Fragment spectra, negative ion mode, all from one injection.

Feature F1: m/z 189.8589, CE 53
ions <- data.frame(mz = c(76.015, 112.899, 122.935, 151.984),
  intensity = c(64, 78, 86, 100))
Likely inorganic or metal-containing ion. tR 22.0 min.

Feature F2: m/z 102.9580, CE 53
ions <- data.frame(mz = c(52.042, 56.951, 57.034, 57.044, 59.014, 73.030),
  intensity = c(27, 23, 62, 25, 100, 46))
No confident formula. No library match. The spectrum may be mixed. tR 22.1 min.

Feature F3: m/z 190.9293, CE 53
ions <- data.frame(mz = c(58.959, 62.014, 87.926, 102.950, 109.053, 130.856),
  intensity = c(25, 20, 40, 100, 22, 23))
Likely inorganic or metal-containing ion. A better scan would help confirm this. tR 22.6 min.

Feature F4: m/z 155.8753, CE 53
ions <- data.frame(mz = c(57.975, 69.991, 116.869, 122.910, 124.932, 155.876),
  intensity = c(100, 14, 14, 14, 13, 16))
Likely inorganic or metal-containing ion. tR 22.2 min.

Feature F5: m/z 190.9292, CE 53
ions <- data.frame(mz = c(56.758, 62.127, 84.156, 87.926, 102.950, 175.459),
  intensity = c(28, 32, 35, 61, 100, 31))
Likely inorganic or metal-containing ion. A better scan would help confirm this. tR 21.8 min.

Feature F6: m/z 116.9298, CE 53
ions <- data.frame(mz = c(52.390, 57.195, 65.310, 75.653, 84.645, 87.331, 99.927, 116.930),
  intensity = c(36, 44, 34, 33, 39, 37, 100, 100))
Likely inorganic or metal-containing ion. A better scan would help confirm this. The spectrum may be mixed. tR 22.5 min.

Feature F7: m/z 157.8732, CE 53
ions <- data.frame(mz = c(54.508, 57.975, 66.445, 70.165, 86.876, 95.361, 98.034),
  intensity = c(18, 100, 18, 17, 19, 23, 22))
Likely inorganic or metal-containing ion. A better scan would help confirm this. tR 22.5 min.

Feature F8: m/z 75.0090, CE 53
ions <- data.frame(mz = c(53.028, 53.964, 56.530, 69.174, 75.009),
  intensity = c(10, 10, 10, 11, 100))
The ion is C2H3O3-. A better scan would help confirm this. tR 22.0 min.

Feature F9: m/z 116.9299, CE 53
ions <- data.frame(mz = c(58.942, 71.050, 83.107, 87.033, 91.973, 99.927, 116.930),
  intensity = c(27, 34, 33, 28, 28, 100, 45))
Likely inorganic or metal-containing ion. A better scan would help confirm this. The spectrum may be mixed. tR 22.1 min.

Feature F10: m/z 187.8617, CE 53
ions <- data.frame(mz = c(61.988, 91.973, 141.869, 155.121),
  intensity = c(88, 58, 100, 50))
Likely inorganic or metal-containing ion. A better scan would help confirm this. tR 22.2 min.

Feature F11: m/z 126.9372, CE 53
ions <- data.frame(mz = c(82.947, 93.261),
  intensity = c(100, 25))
Likely inorganic or metal-containing ion. A better scan would help confirm this. tR 22.0 min.

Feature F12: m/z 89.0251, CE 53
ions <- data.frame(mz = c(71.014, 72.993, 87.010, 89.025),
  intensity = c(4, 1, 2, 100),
  ion = c("C3H3O2-", "C2HO3-", NA, "C3H5O3- (precursor)"))
Ion C3H5O3-, likely [M-H]- of C3H6O3; structure open. tR 21.8 min.
Ranked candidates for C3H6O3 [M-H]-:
- Lactic acid, CC(O)C(=O)O (17%)
- 1,1-dihydroxypropan-2-one, CC(=O)C(O)O (8%)
- Dihydroxyacetone, O=C(CO)CO (6%)
- prop-2-ene-1,1,2-triol, C=C(O)C(O)O (5%)
- 3,3-dihydroxypropanal, O=CCC(O)O (4%)
- none of these (60%)

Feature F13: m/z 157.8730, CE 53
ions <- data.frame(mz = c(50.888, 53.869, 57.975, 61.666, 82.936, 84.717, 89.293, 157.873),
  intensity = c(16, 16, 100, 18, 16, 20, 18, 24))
Likely inorganic or metal-containing ion. tR 22.1 min.

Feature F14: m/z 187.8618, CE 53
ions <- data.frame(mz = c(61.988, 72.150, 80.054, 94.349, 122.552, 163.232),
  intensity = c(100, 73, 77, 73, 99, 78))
Likely inorganic or metal-containing ion. A better scan would help confirm this. tR 21.9 min.

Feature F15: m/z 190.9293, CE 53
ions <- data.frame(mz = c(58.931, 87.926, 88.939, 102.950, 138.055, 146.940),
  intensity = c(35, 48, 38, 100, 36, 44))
Likely inorganic or metal-containing ion. A better scan would help confirm this. tR 22.2 min.

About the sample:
Source: Rattus norvegicus
Acquired on: Thermo Q Exactive Orbitrap
Preparation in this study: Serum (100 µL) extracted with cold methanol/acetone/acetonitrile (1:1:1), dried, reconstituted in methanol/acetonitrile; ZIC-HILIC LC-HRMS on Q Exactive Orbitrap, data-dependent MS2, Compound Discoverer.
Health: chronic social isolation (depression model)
Material: serum
Treatment: vehicle (saline)
Time: 3 weeks treatment
This injection: group: Chronic social isolation
Study: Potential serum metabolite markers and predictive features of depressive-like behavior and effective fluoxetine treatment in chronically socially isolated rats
